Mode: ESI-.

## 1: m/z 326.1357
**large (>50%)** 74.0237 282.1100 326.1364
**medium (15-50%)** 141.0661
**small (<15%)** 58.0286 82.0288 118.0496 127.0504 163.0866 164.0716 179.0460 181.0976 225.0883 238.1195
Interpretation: Ion C14H20N3O6-, likely [M-H]- of C14H21N3O6; structure open. Observed at 394 s.

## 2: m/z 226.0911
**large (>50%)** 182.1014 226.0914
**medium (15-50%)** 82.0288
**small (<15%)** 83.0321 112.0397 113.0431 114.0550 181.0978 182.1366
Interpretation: Tentative formulas, best first: C11H16NO2S-, score 0.30. Losses from the precursor: CO2 to 182.1014. Observed at 401 s.

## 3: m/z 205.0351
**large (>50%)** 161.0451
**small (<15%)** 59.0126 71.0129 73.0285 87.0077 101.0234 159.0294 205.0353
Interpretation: Tentative formulas, best first: C7H9O7-, score 0.93. If C7H9O7-: fragment formulas: 161.0451 C6H9O5-, 159.0294 C6H7O5-. Losses from the precursor: CO2 to 161.0451. Observed at 431 s.

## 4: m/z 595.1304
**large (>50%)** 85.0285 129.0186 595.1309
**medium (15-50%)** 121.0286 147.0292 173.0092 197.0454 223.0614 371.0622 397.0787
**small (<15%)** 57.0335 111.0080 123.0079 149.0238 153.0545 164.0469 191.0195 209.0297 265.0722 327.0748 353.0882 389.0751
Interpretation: Tentative formulas, best first: C31H23N4O7S-, score 0.08. Observed at 479 s.

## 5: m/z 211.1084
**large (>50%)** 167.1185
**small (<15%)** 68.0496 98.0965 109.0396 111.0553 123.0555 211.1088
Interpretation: Tentative formulas, best first: C10H15N2O3-, score 0.53. If right, neutral C10H16N2O3, [M-H]-. Losses from the precursor: CO2 to 167.1185. Observed at 481 s.

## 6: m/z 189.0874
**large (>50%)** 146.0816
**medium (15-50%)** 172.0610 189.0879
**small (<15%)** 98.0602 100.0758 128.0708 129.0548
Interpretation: Losses from the precursor: NH3 to 172.0610, HNCO to 146.0816. Observed at 481 s.

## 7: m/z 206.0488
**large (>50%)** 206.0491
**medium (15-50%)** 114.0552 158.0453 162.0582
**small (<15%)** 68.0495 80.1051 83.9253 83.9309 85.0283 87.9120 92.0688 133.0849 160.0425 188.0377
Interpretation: Losses from the precursor: CO2 to 162.0582, CH2O2 to 160.0425, CH4S to 158.0453. Observed at 491 s.

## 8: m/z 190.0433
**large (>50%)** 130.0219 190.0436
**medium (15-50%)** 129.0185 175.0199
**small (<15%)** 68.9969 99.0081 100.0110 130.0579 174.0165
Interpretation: Losses from the precursor: C2H4O2 to 130.0219. Observed at 499 s.

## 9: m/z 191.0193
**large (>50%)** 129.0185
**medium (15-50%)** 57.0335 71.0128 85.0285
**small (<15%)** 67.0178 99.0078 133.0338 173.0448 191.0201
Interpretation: Ion formula probably C6H7O7-. This spectrum alone may not be enough to confirm it. Observed at 526 s.

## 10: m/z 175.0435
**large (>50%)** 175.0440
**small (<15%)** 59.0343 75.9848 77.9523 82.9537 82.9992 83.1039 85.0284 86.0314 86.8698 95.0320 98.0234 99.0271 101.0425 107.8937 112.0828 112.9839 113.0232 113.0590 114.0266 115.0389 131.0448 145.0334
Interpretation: Ion formula probably C7H11O3S-. Observed at 638 s.

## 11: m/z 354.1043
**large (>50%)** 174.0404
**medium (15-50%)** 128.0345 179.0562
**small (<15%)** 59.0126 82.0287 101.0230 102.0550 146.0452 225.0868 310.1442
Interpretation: Ion formula probably C12H20NO11-. Estimated probability 0.76. Observed at 638 s.
Fragment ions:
- 128.0345 = C5H6NO3-
- 146.0452 = C5H8NO4-
- 174.0404 = C6H8NO5-
- 179.0562 = C6H11O6-

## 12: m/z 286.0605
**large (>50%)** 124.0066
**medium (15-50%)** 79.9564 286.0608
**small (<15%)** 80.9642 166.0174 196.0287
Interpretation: Ion formula probably C8H16NO8S-. Another ion of the same compound would help confirm this. Observed at 665 s.

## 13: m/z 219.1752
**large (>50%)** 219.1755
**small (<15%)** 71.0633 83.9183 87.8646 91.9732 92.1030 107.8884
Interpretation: Ion formula probably C15H23O-. Observed at 681 s.

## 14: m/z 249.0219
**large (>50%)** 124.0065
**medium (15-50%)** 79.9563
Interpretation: Ion formula probably C4H13N2O6S2-. Observed at 685 s.

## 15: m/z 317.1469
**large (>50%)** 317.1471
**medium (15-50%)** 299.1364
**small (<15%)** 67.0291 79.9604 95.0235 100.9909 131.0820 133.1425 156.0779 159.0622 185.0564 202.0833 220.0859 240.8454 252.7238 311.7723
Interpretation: Ion formula probably C12H21N4O6-. Another ion of the same compound would help confirm this. Estimated probability 0.84. Observed at 826 s.
Fragment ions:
- 131.0820 = C5H11N2O2-
- 156.0779 = C6H10N3O2-
- 185.0564 = C7H9N2O4-
- 202.0833 = C7H12N3O4-
- 299.1364 = C12H19N4O5-
- 317.1471 = precursor

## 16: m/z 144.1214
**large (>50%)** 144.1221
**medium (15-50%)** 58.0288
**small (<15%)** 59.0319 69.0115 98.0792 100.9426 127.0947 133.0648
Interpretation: Losses from the precursor: NH3 to 127.0947, C2H6O to 98.0792. Observed at 897 s.

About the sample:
Organism: Homo sapiens
Mass spectrometer: Thermo Q Exactive HF hybrid Orbitrap
Clinical group: not peanut allergic (tolerant)
Time: infancy
Material: feces
Sample: chromatography: HILIC; SeQuant ZIC-pHILIC (150 x 2.1 mm,5um); allergic infant: Tolerant infant
Title: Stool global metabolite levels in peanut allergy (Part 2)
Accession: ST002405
